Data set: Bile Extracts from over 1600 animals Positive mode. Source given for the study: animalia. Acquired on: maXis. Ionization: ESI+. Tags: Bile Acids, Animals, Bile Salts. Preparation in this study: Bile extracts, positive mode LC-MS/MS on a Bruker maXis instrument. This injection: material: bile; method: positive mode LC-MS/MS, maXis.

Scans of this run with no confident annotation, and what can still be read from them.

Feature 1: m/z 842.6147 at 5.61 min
{"peakList": [[184.071,7],[215.184,2],[321.258,4],[337.255,2],[339.266,8,"C24H35O+"],[340.276,3],[369.275,4],[389.230,3],[391.239,2],[393.256,3],[395.279,4,"C23H39O5+"],[397.308,3],[412.273,2],[414.207,3],[414.300,100,"C26H40NO3+"],[415.302,30],[416.312,6,"C26H42NO3+"],[432.309,16,"C26H42NO4+"],[433.318,4],[450.320,9,"C26H44NO5+"],[451.312,5],[488.275,2]]}
Interpretation: Tentative composition C50H84NO9+. Another ion of the same compound would help confirm this.

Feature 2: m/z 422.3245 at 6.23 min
{"peakList": [[145.101,36,"C11H13+"],[146.982,21],[184.074,21,"C12H10NO+"],[199.146,26,"C15H19+"],[201.162,24,"C15H21+"],[213.161,27,"C16H21+"],[215.179,28,"C16H23+"],[221.053,26],[227.174,16],[241.193,13],[245.155,16],[309.257,100,"C23H33+"],[310.257,19],[319.241,16,"C24H31+"],[321.134,18],[337.250,33,"C24H33O+ loss of CH11NO3"],[338.254,12],[355.261,53,"C24H35O2+ loss of CH9NO2"],[356.266,18],[369.274,33,"C25H37O2+ loss of 2 H2O + NH3"],[370.279,14],[373.260,18]]}
Interpretation: Ion formula C25H44NO4+; adduct and structure open. Likely class: Steroids and steroid derivatives. This scan alone may not settle the call.

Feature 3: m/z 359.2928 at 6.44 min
{"peakList": [[95.084,56,"C7H11+"],[107.087,52],[109.101,53,"C8H13+"],[119.084,30,"C9H11+"],[121.101,64,"C9H13+"],[133.101,26,"C10H13+"],[135.116,97,"C10H15+"],[147.117,29,"C11H15+"],[149.098,32],[149.130,100,"C11H17+"],[159.122,24],[161.131,26,"C12H17+"],[163.150,52],[175.147,28,"C13H19+"],[177.129,28],[181.123,26,"C11H17O2+"],[189.165,47],[195.137,48,"C12H19O2+"],[203.179,26,"C15H23+"],[209.154,24,"C13H21O2+"],[249.187,33],[359.293,51,"C24H39O2+ (precursor)"]]}
Interpretation: Tentatively Lithocholic acid, CC(CCC(=O)O)C1CCC2C3CCC4CC(O)CCC4(C)C3CCC12C (C24H40O3, [M+H-H2O]+).
Candidates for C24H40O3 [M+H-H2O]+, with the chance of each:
- Lithocholic acid, CC(CCC(=O)O)C1CCC2C3CCC4CC(O)CCC4(C)C3CCC12C: 58%
- CC(CCC(=O)O)C1CCC2C3CCC4CCCC(O)C4(C)C3CCC12C: 4%
- 7alpha-Hydroxy-5beta-cholan-24-oic Acid, CC(CCC(=O)O)C1CCC2C3C(O)CC4CCCCC4(C)C3CCC12C: 3%
- something else: 35%

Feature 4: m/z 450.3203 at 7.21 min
{"peakList": [[121.101,18,"C9H13+"],[135.117,31,"C10H15+"],[147.116,28,"C11H15+"],[158.082,28],[161.133,28,"C12H17+"],[175.150,21],[177.129,29],[187.146,19,"C14H19+"],[189.130,18],[201.163,29,"C15H21+"],[211.148,25,"C16H19+"],[215.182,71],[225.162,29,"C17H21+"],[229.158,31,"C16H21O+"],[229.197,22],[239.175,21],[243.178,18],[243.204,28],[321.255,65,"C24H33+"],[339.271,79],[414.302,100,"C26H40NO3+ loss of 2 H2O"],[415.296,20]]}
Interpretation: [M+H]+ of C26H43NO5, probably Glycoursodeoxycholic acid, CC(CCC(=O)NCC(=O)O)C1CCC2C3C(O)CC4CC(O)CCC4(C)C3CCC12C.
Candidates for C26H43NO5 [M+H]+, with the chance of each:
- Glycoursodeoxycholic acid, CC(CCC(=O)NCC(=O)O)C1CCC2C3C(O)CC4CC(O)CCC4(C)C3CCC12C: 80%
- glycodeoxycholic acid, CC(CCC(=O)NCC(=O)O)C1CCC2C3CCC4CC(O)CCC4(C)C3CC(O)C12C: 3%
- something else: 17%

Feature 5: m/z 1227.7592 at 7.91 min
{"peakList": [[126.054,6,"C6H8NO2+"],[184.069,4],[186.076,10,"C8H12NO4+"],[204.086,100,"C8H14NO5+"],[205.090,10],[264.266,21,"C18H34N+"],[265.268,6],[282.276,3],[366.140,8],[502.498,10,"C34H64NO+"],[503.502,4],[520.507,87],[521.509,28],[522.516,6],[538.516,9],[539.518,4],[682.562,10],[683.568,3],[844.614,6,"C46H86NO12+"],[845.613,4],[1006.671,9],[1007.668,7,"C49H99O20+"]]}
Interpretation: [M+H]+ of C60H110N2O23; a weak lead is CCCCCCCCCCCCCC=CC(O)C(COC1OC(CO)C(OC2OC(COC3OC(CO)C(O)C(O)C3NC(C)=O)C(O)C(OC3OC(CO)C(O)C(O)C3O)C2O)C(O)C1O)NC(=O)CCCCCCCCCCCCCCC or something close to it. Likely class: Sphingolipids.

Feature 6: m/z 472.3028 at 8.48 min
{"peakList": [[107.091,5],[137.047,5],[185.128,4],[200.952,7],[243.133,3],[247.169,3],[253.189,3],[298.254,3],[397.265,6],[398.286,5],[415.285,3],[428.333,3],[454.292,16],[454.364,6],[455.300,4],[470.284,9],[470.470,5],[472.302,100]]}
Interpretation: Tentative composition C26H43NNaO5+. This scan alone may not settle the call.

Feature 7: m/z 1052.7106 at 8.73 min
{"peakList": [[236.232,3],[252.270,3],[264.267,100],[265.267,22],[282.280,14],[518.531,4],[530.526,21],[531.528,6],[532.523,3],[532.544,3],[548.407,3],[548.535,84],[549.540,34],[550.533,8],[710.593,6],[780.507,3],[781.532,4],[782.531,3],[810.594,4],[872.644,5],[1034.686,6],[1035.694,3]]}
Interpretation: C54H102NO18+; most likely C54H101NO18 as [M+H]+. No structure assigned. Much of the strong signal is not assigned to this ion.

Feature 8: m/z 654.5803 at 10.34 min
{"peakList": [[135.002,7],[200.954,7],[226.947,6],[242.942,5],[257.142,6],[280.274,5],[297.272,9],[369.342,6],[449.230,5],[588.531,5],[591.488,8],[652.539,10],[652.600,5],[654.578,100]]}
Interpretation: Tentative composition C40H78NO5+. What was isolated is the M+2 isotope of that ion.
